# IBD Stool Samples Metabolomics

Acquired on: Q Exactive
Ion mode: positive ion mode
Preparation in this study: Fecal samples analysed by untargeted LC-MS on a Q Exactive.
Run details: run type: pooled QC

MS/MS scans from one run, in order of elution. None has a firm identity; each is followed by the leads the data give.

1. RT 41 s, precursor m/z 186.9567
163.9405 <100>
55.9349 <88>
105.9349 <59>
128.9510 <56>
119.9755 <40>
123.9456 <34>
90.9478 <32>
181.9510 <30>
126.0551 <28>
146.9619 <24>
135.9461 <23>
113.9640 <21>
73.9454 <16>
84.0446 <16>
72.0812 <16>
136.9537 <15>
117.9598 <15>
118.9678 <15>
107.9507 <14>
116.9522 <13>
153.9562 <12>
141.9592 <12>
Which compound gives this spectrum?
Likely inorganic or metal-containing ion. Confidence 0.80.

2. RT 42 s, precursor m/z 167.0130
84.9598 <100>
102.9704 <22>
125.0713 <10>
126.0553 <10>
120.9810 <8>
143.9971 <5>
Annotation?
Probably not a sample metabolite as such: calcium adduct ion, CaC5H7N2O2+. Confidence 0.65.

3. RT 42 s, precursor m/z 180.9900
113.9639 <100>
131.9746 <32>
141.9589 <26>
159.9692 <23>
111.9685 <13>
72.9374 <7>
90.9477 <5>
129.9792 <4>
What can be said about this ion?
Likely inorganic or metal-containing ion. Confidence 0.80.

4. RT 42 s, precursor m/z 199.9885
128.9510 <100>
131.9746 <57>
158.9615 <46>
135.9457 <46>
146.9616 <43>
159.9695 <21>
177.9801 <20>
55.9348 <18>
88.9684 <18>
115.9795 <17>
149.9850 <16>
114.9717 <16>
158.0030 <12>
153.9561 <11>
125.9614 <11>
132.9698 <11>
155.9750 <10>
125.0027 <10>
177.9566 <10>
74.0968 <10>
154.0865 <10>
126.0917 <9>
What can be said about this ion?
Likely inorganic or metal-containing ion. Confidence 0.80.

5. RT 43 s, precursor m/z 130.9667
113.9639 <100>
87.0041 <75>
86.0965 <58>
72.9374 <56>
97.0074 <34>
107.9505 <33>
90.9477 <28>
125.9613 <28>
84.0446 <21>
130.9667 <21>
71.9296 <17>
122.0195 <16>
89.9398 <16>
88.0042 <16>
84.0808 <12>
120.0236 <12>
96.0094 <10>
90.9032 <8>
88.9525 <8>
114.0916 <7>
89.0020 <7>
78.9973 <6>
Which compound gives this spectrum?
Probably not a sample metabolite as such: iron adduct ion, FeC2H5NO2+. Confidence 0.97.

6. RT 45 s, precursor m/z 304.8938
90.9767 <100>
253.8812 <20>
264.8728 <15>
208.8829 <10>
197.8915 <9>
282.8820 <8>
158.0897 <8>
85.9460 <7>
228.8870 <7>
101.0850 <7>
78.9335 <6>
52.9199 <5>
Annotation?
Likely inorganic or metal-containing ion. This scan alone may not settle the call. Confidence 0.78.

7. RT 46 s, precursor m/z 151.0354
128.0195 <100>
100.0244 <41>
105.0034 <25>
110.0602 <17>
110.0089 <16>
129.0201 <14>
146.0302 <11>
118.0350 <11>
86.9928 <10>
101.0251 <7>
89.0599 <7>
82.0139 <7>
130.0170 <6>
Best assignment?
Probably not a sample metabolite as such: magnesium adduct ion, MgC5H7N2O2+. Confidence 0.79.

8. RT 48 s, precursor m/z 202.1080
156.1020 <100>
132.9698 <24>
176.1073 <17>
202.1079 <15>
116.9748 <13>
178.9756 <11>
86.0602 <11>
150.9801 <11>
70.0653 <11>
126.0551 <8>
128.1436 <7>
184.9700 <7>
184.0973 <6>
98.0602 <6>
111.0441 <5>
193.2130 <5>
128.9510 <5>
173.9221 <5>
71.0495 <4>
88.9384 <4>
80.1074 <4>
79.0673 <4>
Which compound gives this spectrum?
Precursor loses CH2O2 to 156.1020, C5H8O4 to 70.0653. C9H16NO4+; most likely C9H15NO4 as [M+H]+. No structure assigned. Confidence 0.85.
Ranked candidates for C9H15NO4 [M+H]+: CC(C)C(=O)C(=O)NCCCC(=O)O (in silico): 0.07 | CCC(C(=O)O)N1CCCC1C(=O)O: 0.07 | CCCC(=O)C(=O)NCCCC(=O)O (in silico): 0.05 | other: 0.81

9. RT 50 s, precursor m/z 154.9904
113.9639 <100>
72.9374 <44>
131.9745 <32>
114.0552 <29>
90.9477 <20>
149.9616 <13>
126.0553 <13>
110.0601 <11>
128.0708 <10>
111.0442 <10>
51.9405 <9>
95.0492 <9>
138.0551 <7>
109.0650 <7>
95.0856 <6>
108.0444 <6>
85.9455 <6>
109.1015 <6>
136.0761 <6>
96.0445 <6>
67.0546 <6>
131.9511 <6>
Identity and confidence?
Probably not a sample metabolite as such: iron adduct ion, FeC4H7N2O+. Confidence 0.97.

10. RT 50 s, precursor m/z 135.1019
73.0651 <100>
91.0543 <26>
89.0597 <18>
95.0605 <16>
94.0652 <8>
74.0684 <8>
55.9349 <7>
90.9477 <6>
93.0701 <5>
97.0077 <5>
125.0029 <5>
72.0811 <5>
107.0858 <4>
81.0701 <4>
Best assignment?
Precursor loses C2H6O to 89.0597. [M+H]+ of C6H14O3, probably 2-(2-Ethoxyethoxy)ethanol, CCOCCOCCO. Confidence 0.80.
Ranked candidates for C6H14O3 [M+H]+: 2-(2-Ethoxyethoxy)ethanol, CCOCCOCCO: 0.80 | other: 0.20

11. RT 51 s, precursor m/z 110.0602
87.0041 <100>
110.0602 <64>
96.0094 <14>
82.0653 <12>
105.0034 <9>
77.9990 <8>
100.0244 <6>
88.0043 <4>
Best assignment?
Precursor loses CO to 82.0653. Tentative composition C6H8NO+. This scan alone may not settle the call. Much of the strong signal is not assigned to this ion.

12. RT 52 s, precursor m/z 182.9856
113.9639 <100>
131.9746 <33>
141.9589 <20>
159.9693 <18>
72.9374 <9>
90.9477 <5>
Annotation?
Likely inorganic or metal-containing ion. Confidence 0.80.

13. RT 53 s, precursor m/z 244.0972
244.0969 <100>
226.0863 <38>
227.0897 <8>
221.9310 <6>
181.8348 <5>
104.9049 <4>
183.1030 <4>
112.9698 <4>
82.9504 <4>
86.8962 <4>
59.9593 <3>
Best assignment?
Precursor loses H2O to 226.0863. Tentative composition C14H14NO3+. This scan alone may not settle the call. Confidence 0.79.

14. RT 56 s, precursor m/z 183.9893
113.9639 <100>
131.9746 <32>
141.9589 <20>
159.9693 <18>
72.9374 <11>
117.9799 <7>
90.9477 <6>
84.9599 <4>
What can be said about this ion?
Likely inorganic or metal-containing ion. Confidence 0.80.

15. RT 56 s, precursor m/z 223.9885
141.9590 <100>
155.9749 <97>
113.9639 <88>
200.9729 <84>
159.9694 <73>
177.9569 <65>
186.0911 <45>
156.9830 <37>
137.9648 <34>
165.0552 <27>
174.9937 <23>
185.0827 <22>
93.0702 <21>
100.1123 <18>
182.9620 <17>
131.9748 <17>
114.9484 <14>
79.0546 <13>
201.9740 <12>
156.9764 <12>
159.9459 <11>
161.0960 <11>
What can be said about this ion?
Likely inorganic or metal-containing ion. Confidence 0.80.

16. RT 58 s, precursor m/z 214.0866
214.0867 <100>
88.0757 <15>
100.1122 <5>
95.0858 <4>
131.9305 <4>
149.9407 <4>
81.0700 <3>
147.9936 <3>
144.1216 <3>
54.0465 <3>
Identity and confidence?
Tentative composition C13H12NO2+.

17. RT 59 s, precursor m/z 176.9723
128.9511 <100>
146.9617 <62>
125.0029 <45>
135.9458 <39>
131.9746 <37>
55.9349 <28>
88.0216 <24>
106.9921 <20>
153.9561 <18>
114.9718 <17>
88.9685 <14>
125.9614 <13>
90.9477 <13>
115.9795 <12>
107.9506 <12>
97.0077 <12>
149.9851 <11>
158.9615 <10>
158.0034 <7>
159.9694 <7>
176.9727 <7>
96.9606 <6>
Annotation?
Likely inorganic or metal-containing ion. Confidence 0.80.

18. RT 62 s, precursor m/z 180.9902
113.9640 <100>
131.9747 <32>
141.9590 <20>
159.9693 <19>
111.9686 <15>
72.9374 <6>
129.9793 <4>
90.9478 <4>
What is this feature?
Likely inorganic or metal-containing ion. Confidence 0.80.

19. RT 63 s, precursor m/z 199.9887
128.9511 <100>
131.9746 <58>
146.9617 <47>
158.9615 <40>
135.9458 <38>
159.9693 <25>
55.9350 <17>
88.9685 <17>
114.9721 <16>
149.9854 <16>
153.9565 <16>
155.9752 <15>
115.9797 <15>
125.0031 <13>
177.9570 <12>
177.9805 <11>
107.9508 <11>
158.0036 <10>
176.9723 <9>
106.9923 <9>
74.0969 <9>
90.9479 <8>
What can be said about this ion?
Likely inorganic or metal-containing ion. Confidence 0.80.

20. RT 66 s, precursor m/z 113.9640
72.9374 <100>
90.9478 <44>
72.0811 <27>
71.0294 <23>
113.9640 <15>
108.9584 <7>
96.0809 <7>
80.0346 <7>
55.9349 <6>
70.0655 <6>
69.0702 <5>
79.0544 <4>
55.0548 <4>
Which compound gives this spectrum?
Probably not a sample metabolite as such: iron adduct ion, FeC2H4NO+. Confidence 0.97.

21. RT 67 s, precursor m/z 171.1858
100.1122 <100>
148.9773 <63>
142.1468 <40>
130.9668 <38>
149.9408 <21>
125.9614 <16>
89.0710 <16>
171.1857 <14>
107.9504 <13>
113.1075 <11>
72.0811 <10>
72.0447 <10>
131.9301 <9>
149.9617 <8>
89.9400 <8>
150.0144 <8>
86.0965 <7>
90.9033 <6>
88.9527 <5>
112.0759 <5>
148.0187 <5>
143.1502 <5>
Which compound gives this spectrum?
Tentative composition C10H23N2+. This scan alone may not settle the call.

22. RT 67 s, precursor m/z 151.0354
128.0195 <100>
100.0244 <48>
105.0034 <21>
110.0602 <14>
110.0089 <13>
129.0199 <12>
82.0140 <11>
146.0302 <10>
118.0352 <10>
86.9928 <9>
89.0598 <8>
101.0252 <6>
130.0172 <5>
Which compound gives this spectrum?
Probably not a sample metabolite as such: magnesium adduct ion, MgC5H7N2O2+. Confidence 0.79.
